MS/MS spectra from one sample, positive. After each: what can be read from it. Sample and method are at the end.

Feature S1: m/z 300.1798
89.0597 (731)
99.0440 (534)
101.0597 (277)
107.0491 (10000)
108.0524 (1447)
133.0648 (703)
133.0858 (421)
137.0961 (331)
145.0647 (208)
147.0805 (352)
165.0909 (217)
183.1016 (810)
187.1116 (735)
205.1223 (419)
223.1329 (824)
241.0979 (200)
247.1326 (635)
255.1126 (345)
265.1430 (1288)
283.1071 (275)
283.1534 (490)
C15H26NO5+; most likely C15H22O5 as [M+NH4]+. No structure assigned. This scan alone may not settle the call. Elutes at 2.6 min.
Annotated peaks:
  m/z 283.1534 C15H23O5+ (loss of NH3)
  m/z 265.1430 C15H21O4+ (loss of H2O + NH3)
  m/z 247.1326 C15H19O3+ (loss of 2 H2O + NH3)
  m/z 223.1329 C13H19O3+ (loss of C2H7NO2)
  m/z 205.1223 C13H17O2+ (loss of C2H9NO3)
  m/z 187.1116 C13H15O+
  m/z 183.1016 C10H15O3+
  m/z 133.0858 C6H13O3+
  m/z 133.0648 C9H9O+
  m/z 107.0491 C7H7O+
  m/z 99.0440 C5H7O2+
  m/z 89.0597 C4H9O2+

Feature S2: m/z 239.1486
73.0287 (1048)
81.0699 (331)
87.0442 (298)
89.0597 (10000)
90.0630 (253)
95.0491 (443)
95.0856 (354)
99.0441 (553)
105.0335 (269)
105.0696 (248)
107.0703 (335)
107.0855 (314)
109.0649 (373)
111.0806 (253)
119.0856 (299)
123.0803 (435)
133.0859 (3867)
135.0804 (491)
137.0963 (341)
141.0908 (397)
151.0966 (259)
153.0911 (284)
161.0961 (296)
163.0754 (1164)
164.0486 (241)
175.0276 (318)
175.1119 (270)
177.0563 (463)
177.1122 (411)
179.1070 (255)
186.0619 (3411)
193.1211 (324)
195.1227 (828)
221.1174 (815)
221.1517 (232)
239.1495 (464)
[M+H]+ of C10H22O6, probably pentaethylene glycol, OCCOCCOCCOCCOCCO. Likely class: Organooxygen compounds. Elutes at 2.5 min.
Annotated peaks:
  m/z 239.1495 precursor
  m/z 195.1227 C8H19O5+ (loss of C2H4O)
  m/z 177.1122 C8H17O4+ (loss of C2H6O2)
  m/z 135.0804 C9H11O+
  m/z 133.0859 C6H13O3+
  m/z 123.0803 C8H11O+
  m/z 99.0441 C5H7O2+
  m/z 95.0491 C6H7O+
  m/z 89.0597 C4H9O2+
  m/z 73.0287 C3H5O2+
Chance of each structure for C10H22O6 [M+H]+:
  pentaethylene glycol, OCCOCCOCCOCCOCCO 0.79
  none of these 0.21

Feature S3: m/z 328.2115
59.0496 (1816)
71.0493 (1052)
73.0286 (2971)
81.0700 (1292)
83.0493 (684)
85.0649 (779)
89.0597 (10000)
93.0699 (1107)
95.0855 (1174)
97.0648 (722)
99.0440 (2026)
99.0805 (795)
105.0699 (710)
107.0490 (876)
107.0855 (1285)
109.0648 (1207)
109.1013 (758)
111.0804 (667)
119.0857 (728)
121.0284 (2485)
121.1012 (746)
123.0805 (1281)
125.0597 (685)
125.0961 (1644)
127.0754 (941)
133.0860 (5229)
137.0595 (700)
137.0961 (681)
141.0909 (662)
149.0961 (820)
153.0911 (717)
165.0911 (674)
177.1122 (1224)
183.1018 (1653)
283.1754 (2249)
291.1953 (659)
Tentative composition C17H30NO5+. Elutes at 2.6 min.
Annotated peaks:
  m/z 183.1018 C10H15O3+
  m/z 165.0911 C10H13O2+
  m/z 153.0911 C9H13O2+
  m/z 149.0961 C10H13O+
  m/z 141.0909 C8H13O2+
  m/z 137.0961 C9H13O+
  m/z 137.0595 C8H9O2+
  m/z 127.0754 C7H11O2+
  m/z 125.0961 C8H13O+
  m/z 125.0597 C7H9O2+
  m/z 123.0805 C8H11O+
  m/z 121.1012 C9H13+
  m/z 121.0284 C7H5O2+
  m/z 119.0857 C9H11+
  m/z 111.0804 C7H11O+
  m/z 109.1013 C8H13+
  m/z 109.0648 C7H9O+
  m/z 107.0855 C8H11+
  m/z 107.0490 C7H7O+
  m/z 105.0699 C8H9+
  m/z 99.0805 C6H11O+
  m/z 99.0440 C5H7O2+
  m/z 97.0648 C6H9O+
  m/z 95.0855 C7H11+
  m/z 93.0699 C7H9+
  m/z 85.0649 C5H9O+
  m/z 83.0493 C5H7O+
  m/z 81.0700 C6H9+
  m/z 73.0286 C3H5O2+
  m/z 71.0493 C4H7O+
  m/z 59.0496 C3H7O+

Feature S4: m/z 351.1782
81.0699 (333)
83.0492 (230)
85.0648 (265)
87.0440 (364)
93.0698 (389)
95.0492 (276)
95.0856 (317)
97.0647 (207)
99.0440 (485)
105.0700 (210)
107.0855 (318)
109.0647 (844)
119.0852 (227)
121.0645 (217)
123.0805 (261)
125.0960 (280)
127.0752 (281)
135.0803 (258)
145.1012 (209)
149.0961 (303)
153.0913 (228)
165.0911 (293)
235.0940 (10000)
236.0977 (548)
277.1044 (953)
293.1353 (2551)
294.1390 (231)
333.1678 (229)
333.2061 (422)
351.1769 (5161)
C17H28NaO6+; most likely C17H28O6 as [M+Na]+. No structure assigned. This scan alone may not settle the call. Elutes at 2.6 min.
Annotated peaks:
  m/z 351.1769 precursor
  m/z 293.1353 C14H22NaO5+ (loss of C3H6O)
  m/z 277.1044 C13H18NaO5+ (loss of C4H10O)
  m/z 235.0940 C11H16NaO4+
  m/z 109.0647 C7H9O+
  m/z 99.0440 C5H7O2+

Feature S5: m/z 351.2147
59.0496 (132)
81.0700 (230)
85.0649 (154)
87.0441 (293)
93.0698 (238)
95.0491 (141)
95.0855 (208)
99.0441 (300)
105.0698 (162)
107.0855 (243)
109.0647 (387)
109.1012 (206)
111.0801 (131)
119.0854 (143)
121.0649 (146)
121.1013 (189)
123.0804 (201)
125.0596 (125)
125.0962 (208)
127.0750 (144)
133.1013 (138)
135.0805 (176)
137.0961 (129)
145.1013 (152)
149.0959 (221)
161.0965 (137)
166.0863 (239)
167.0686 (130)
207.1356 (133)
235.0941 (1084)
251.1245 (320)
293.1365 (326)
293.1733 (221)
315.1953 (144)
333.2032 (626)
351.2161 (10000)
Tentative composition C18H32NaO5+. Elutes at 2.5 min.
Annotated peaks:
  m/z 351.2161 precursor
  m/z 333.2032 C18H30NaO4+ (loss of H2O)
  m/z 293.1365 C14H22NaO5+ (loss of C4H10)
  m/z 251.1245 C12H20NaO4+
  m/z 235.0941 C11H16NaO4+
  m/z 207.1356 C11H20NaO2+
  m/z 167.0686 C7H12NaO3+
  m/z 161.0965 C11H13O+
  m/z 149.0959 C10H13O+
  m/z 145.1013 C11H13+
  m/z 137.0961 C9H13O+
  m/z 135.0805 C9H11O+
  m/z 133.1013 C10H13+
  m/z 127.0750 C7H11O2+
  m/z 125.0962 C8H13O+
  m/z 125.0596 C7H9O2+
  m/z 123.0804 C8H11O+
  m/z 121.1013 C9H13+
  m/z 121.0649 C8H9O+
  m/z 119.0854 C9H11+
  m/z 111.0801 C7H11O+
  m/z 109.1012 C8H13+
  m/z 109.0647 C7H9O+
  m/z 107.0855 C8H11+
  m/z 105.0698 C8H9+
  m/z 99.0441 C5H7O2+
  m/z 95.0855 C7H11+
  m/z 95.0491 C6H7O+
  m/z 93.0698 C7H9+
  m/z 87.0441 C4H7O2+
  m/z 85.0649 C5H9O+
  m/z 81.0700 C6H9+
  m/z 59.0496 C3H7O+

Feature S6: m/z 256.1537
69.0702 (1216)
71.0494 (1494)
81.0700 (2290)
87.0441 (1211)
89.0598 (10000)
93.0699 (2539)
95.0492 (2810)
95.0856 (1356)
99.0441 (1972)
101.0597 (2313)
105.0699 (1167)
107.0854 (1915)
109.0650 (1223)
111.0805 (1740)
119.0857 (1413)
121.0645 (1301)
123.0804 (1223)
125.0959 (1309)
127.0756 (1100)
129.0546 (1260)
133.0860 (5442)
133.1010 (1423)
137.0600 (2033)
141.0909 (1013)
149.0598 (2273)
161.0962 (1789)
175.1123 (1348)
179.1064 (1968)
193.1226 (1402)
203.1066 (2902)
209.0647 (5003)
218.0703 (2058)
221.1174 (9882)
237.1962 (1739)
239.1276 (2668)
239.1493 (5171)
C13H22NO4+; most likely C13H18O4 as [M+NH4]+. No structure assigned. This scan alone may not settle the call. Elutes at 2.5 min.
Annotated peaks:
  m/z 239.1276 C13H19O4+ (loss of NH3)
  m/z 221.1174 C13H17O3+ (loss of H2O + NH3)
  m/z 203.1066 C13H15O2+ (loss of 2 H2O + NH3)
  m/z 193.1226 C12H17O2+ (loss of CH5NO2)
  m/z 179.1064 C11H15O2+ (loss of C2H7NO2)
  m/z 175.1123 C12H15O+ (loss of CH7NO3)
  m/z 161.0962 C11H13O+ (loss of C2H9NO3)
  m/z 141.0909 C8H13O2+
  m/z 137.0600 C8H9O2+
  m/z 133.1010 C10H13+
  m/z 133.0860 C6H13O3+
  m/z 129.0546 C6H9O3+
  m/z 127.0756 C7H11O2+
  m/z 125.0959 C8H13O+
  m/z 123.0804 C8H11O+
  m/z 121.0645 C8H9O+
  m/z 119.0857 C9H11+
  m/z 111.0805 C7H11O+
  m/z 109.0650 C7H9O+
  m/z 107.0854 C8H11+
  m/z 105.0699 C8H9+
  m/z 101.0597 C5H9O2+
  m/z 99.0441 C5H7O2+
  m/z 95.0856 C7H11+
  m/z 95.0492 C6H7O+
  m/z 93.0699 C7H9+
  m/z 89.0598 C4H9O2+
  m/z 87.0441 C4H7O2+
  m/z 81.0700 C6H9+
  m/z 71.0494 C4H7O+
  m/z 69.0702 C5H9+

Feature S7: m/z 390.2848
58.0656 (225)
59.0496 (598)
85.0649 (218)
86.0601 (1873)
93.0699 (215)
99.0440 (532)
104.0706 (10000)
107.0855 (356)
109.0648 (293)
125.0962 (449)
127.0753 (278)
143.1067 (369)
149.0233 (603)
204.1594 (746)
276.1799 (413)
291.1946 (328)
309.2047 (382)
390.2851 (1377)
Tentative formulas, best first: C20H40NO6+, score 0.81. If C20H40NO6+: fragments: 276.1799 C13H26NO5+, 204.1594 C10H22NO3+, 149.0233 C8H5O3+, 125.0962 C8H13O+, 99.0440 C5H7O2+, 59.0496 C3H7O+. Elutes at 2.5 min.

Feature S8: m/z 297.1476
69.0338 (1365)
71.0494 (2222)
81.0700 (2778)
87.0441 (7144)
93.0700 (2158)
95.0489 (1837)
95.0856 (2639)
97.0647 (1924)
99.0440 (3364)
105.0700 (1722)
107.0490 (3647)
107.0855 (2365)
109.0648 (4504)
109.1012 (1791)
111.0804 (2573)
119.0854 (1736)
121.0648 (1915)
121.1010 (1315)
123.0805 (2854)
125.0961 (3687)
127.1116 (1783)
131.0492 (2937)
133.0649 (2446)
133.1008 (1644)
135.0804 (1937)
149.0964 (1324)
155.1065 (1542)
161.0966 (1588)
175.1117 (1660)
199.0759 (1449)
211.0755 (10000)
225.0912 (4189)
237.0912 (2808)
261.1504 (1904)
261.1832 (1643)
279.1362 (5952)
C19H21O3+; most likely C19H20O3 as [M+H]+. No structure assigned. This scan alone may not settle the call. Elutes at 2.6 min.
Annotated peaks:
  m/z 237.0912 C16H13O2+ (loss of C3H8O)
  m/z 225.0912 C15H13O2+ (loss of C4H8O)
  m/z 211.0755 C14H11O2+ (loss of C5H10O)
  m/z 199.0759 C13H11O2+ (loss of C6H10O)
  m/z 175.1117 C12H15O+
  m/z 161.0966 C11H13O+
  m/z 155.1065 C9H15O2+
  m/z 149.0964 C10H13O+
  m/z 135.0804 C9H11O+
  m/z 133.1008 C10H13+
  m/z 133.0649 C9H9O+
  m/z 131.0492 C9H7O+
  m/z 127.1116 C8H15O+
  m/z 125.0961 C8H13O+
  m/z 123.0805 C8H11O+
  m/z 121.1010 C9H13+
  m/z 121.0648 C8H9O+
  m/z 119.0854 C9H11+
  m/z 111.0804 C7H11O+
  m/z 109.1012 C8H13+
  m/z 109.0648 C7H9O+
  m/z 107.0855 C8H11+
  m/z 107.0490 C7H7O+
  m/z 105.0700 C8H9+
  m/z 99.0440 C5H7O2+
  m/z 97.0647 C6H9O+
  m/z 95.0856 C7H11+
  m/z 95.0489 C6H7O+
  m/z 93.0700 C7H9+
  m/z 87.0441 C4H7O2+
  m/z 81.0700 C6H9+
  m/z 71.0494 C4H7O+
  m/z 69.0338 C4H5O+

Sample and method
Source given for the study: environmental samples
Acquired on: Q Exactive
Preparation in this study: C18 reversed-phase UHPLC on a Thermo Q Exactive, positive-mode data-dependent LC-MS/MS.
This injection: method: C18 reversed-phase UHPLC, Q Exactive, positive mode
Study: EMP 500 Metabolomics
Accession: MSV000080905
